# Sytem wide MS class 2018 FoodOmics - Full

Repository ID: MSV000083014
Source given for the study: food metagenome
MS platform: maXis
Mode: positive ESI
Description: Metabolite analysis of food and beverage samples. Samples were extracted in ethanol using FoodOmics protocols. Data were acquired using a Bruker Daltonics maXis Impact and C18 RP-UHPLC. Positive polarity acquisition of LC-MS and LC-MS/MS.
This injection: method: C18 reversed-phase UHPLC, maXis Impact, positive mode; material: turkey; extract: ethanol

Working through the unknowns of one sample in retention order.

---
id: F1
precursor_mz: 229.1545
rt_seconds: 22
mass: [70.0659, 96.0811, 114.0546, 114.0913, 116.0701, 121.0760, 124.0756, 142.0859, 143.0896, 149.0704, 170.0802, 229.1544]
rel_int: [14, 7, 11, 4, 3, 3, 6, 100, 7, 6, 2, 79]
ion: ["C4H8N+", "C6H10N+", "C5H8NO2+", "C6H12NO+", null, null, "C7H10NO+", "C7H12NO2+ loss of C4H9NO", null, "C8H9N2O+ loss of C3H12O2", null, "C11H21N2O3+ precursor"]
ID: Tentatively Tmap, CC(C(=O)N1CCCC1C(=O)[O-])[N+](C)(C)C (C11H21N2O3, [M]+). Estimated probability 0.68.
Ranked candidates: Tmap, CC(C(=O)N1CCCC1C(=O)[O-])[N+](C)(C)C as [M]+: 0.68 | C[N+](C)(C)CCC(=O)N1CCCC1C(=O)O as [M]+ (in silico): 0.03 | something else: 0.29

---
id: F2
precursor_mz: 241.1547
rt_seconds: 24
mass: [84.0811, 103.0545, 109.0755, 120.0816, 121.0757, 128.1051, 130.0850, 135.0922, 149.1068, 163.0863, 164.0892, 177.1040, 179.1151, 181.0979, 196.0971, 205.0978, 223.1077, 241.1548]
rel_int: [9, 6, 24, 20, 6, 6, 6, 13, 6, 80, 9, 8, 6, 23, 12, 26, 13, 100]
ion: ["C5H10N+", "C8H7+", "C6H9N2+", "C8H10N+", "C7H9N2+", null, null, "C8H11N2+", "C9H13N2+ loss of C3H8O3", "C9H11N2O+ loss of C3H10O2", null, null, null, "C9H13N2O2+ loss of C3H8O", "C10H14NO3+ loss of C2H7N", null, null, "C12H21N2O3+ precursor"]
ID: Best ion formula, uncertain: C12H21N2O3+. This scan alone may not settle the call. Estimated probability 0.89.

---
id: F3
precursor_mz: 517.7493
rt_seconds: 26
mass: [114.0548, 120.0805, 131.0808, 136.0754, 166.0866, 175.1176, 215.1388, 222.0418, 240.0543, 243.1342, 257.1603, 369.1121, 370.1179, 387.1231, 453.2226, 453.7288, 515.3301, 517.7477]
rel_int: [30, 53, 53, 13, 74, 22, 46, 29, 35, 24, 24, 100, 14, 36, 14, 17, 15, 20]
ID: Fragments with one fitting formula: 131.0808 C5H11N2O2+, 120.0805 C8H10N+, 114.0548 C5H8NO2+. No formula scored well. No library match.

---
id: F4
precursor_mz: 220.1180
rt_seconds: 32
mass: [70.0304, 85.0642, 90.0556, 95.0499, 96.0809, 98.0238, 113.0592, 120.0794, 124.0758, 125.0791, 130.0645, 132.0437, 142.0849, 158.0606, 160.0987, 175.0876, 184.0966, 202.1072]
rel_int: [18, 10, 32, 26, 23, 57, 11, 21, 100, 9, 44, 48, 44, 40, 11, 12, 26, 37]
ion: [null, "C5H9O+", "C3H8NO2+", "C6H7O+", "C6H10N+", "C4H4NO2+", "C6H9O2+", null, "C7H10NO+ loss of C2H8O4", null, "C9H8N+ loss of H10O5", "C8H6NO+ loss of CH12O4", null, null, null, null, "C9H14NO3+ loss of 2 H2O", "C9H16NO4+ loss of H2O"]
ID: [M+H]+ of C9H17NO5, probably pantothenic acid, CC(C)(CO)C(O)C(=O)NCCC(=O)O. Likely class: Organooxygen compounds. Estimated probability 0.81.
Ranked candidates for C9H17NO5 [M+H]+: pantothenic acid, CC(C)(CO)C(O)C(=O)NCCC(=O)O: 0.81 | 3-[(3,5-dihydroxy-3-methylpentanoyl)amino]propanoic acid, CC(O)(CCO)CC(=O)NCCC(=O)O: 0.03 | something else: 0.16

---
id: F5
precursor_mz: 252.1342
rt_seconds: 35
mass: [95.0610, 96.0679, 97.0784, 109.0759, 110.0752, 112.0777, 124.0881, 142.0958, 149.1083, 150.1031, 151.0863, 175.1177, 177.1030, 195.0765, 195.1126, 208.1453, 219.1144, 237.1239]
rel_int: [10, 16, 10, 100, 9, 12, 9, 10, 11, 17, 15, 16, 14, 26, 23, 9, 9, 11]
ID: Neutral losses: C2H5NO2 to 177.1030. Fragments with one fitting formula: 109.0759 C6H9N2+, 95.0610 C5H7N2+. Tentative formulas, best first: C12H18N3O3+ 0.35. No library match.

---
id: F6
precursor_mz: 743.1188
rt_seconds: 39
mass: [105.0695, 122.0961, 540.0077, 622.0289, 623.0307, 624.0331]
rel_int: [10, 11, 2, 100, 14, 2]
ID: Fragments with one fitting formula: 122.0961 C8H12N+, 105.0695 C8H9+. No formula scored well. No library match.

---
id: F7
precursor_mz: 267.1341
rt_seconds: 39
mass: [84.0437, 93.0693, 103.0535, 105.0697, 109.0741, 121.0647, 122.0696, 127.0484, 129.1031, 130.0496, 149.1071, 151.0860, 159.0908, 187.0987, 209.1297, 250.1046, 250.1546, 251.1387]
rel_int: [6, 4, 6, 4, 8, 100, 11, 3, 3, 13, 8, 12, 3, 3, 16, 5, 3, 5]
ion: ["C4H6NO+", null, "C8H7+", null, null, "C8H9O+", null, null, null, "C5H8NO3+", "C9H13N2+", "C8H11N2O+", null, null, null, null, null, null]
ID: Tentatively gamma-glutamyltyramine, NC(CCC(=O)NCCc1ccc(O)cc1)C(=O)O (C13H18N2O4, [M+H]+). Likely class: Carboxylic acids and derivatives. Estimated probability 0.66.
Ranked candidates for C13H18N2O4 [M+H]+: gamma-glutamyltyramine, NC(CCC(=O)NCCc1ccc(O)cc1)C(=O)O: 0.66 | something else: 0.34

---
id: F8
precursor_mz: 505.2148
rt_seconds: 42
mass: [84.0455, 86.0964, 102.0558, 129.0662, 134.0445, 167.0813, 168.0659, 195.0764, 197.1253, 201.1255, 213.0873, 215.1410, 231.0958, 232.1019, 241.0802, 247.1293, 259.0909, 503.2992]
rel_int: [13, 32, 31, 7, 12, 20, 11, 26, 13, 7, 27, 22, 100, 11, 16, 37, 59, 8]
ion: [null, "C5H12N+", "C4H8NO2+", "C5H9N2O2+", "C4H8NO4+", "C8H11N2O2+", "C8H10NO3+", "C9H11N2O3+", "C5H17N4O4+", null, "C9H13N2O4+", "C13H17N3+•", null, null, null, "C10H19N2O5+", "C10H15N2O6+", null]
ID: Ion C20H33N4O11+, likely [M+H]+ of C20H32N4O11; structure open. Likely class: Polypeptides. Estimated probability 0.99.
Ranked candidates for C20H32N4O11 [M+H]+: CC(C)CC(NC(=O)C(CCC(=O)O)NC(=O)C(N)CCC(=O)O)C(=O)NC(CC(=O)O)C(=O)O (in silico): 0.14 | CCC(C)C(NC(=O)C(CCC(=O)O)NC(=O)C(N)CCC(=O)O)C(=O)NC(CC(=O)O)C(=O)O (in silico): 0.06 | something else: 0.80

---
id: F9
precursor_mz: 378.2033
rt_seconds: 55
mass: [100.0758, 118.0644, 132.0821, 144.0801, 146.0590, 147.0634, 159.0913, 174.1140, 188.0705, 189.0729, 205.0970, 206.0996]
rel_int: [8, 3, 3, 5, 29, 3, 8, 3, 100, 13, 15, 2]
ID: Fragments with one fitting formula: 159.0913 C10H11N2+, 144.0801 C10H10N+, 100.0758 C5H10NO+. No formula scored well. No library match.

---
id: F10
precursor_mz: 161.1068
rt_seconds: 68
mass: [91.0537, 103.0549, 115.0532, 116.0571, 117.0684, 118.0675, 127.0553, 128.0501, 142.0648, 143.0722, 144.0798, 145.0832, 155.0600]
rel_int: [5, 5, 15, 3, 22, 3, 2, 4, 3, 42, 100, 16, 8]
ion: ["C7H7+ loss of C3H6N2", "C8H7+ loss of C2H6N2", "C9H7+ loss of CH6N2", null, null, null, null, null, null, "C10H9N+•", "C10H10N+ loss of NH3", null, null]
ID: [M+H]+ of C10H12N2, probably Tryptamine, NCCc1c[nH]c2ccccc12. Likely class: Indoles and derivatives. Estimated probability 0.83.
Ranked candidates for C10H12N2 [M+H]+: Tryptamine, NCCc1c[nH]c2ccccc12: 0.83 | something else: 0.17

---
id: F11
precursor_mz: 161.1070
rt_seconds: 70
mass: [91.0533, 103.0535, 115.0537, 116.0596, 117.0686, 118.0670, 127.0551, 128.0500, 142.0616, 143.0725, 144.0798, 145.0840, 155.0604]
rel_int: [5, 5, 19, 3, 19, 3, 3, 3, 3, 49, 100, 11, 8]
ion: ["C7H7+ loss of C3H6N2", "C8H7+ loss of C2H6N2", "C9H7+ loss of CH6N2", null, null, null, null, null, null, "C10H9N+•", "C10H10N+ loss of NH3", null, null]
ID: [M+H]+ of C10H12N2, probably Tryptamine, NCCc1c[nH]c2ccccc12. Likely class: Indoles and derivatives. Estimated probability 0.83.
Ranked candidates for C10H12N2 [M+H]+: Tryptamine, NCCc1c[nH]c2ccccc12: 0.83 | something else: 0.17

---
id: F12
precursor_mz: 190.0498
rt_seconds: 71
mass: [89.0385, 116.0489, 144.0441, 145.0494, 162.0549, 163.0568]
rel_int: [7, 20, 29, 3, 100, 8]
ion: ["C7H5+", "C8H6N+ loss of C2H2O3", "C9H6NO+ loss of CH2O2", null, "C9H8NO2+ loss of CO", null]
ID: [M+H]+ of C10H7NO3, probably Kynurenic acid, O=C(O)c1cc(=O)c2ccccc2[nH]1. Likely class: Quinolines and derivatives. Estimated probability 0.80.
Ranked candidates for C10H7NO3 [M+H]+: Kynurenic acid, O=C(O)c1cc(=O)c2ccccc2[nH]1: 0.80 | 8-hydroxy-2-quinolinecarboxylic acid, O=C(O)c1ccc2cccc(O)c2n1: 0.05 | something else: 0.15

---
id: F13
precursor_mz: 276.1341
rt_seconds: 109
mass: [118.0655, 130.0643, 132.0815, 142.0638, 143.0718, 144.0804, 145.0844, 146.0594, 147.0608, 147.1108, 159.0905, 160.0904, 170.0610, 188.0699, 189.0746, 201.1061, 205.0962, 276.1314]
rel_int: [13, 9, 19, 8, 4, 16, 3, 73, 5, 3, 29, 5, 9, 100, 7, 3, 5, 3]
ion: ["C8H8N+", "C9H8N+", "C9H10N+", null, null, "C10H10N+", null, "C9H8NO+", null, null, "C10H11N2+", null, null, "C11H10NO2+ loss of C3H8N2O", null, null, "C11H13N2O2+ loss of C3H5NO", "C14H18N3O3+ precursor"]
ID: Likely Alanyl-tryptophan, CC(N)C(=O)NC(Cc1c[nH]c2ccccc12)C(=O)O or a close isomer (C14H17N3O3, [M+H]+). Likely class: Carboxylic acids and derivatives. Estimated probability 0.71.
Ranked candidates for C14H17N3O3 [M+H]+: Alanyl-tryptophan, CC(N)C(=O)NC(Cc1c[nH]c2ccccc12)C(=O)O: 0.71 | something else: 0.29

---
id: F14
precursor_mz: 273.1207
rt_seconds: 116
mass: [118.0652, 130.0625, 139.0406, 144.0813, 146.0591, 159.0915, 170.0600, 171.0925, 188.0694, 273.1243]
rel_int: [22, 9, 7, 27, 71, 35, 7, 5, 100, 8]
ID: Fragments with one fitting formula: 159.0915 C10H11N2+, 144.0813 C10H10N+, 118.0652 C8H8N+. No formula scored well. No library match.

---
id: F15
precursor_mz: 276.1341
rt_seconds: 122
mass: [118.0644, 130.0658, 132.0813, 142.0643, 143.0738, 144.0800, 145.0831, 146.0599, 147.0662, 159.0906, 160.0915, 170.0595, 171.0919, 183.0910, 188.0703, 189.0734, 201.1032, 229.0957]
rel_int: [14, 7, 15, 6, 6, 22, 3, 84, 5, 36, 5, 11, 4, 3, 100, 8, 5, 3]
ion: ["C8H8N+", "C9H8N+", "C9H10N+", "C10H8N+", null, "C10H10N+", null, "C9H8NO+", null, "C10H11N2+", null, "C11H8NO+", null, null, "C11H10NO2+ loss of C3H8N2O", null, "C12H13N2O+ loss of C2H5NO2", null]
ID: Likely Alanyl-tryptophan, CC(N)C(=O)NC(Cc1c[nH]c2ccccc12)C(=O)O or a close isomer (C14H17N3O3, [M+H]+). Likely class: Carboxylic acids and derivatives. Estimated probability 0.71.
Ranked candidates for C14H17N3O3 [M+H]+: Alanyl-tryptophan, CC(N)C(=O)NC(Cc1c[nH]c2ccccc12)C(=O)O: 0.71 | something else: 0.29
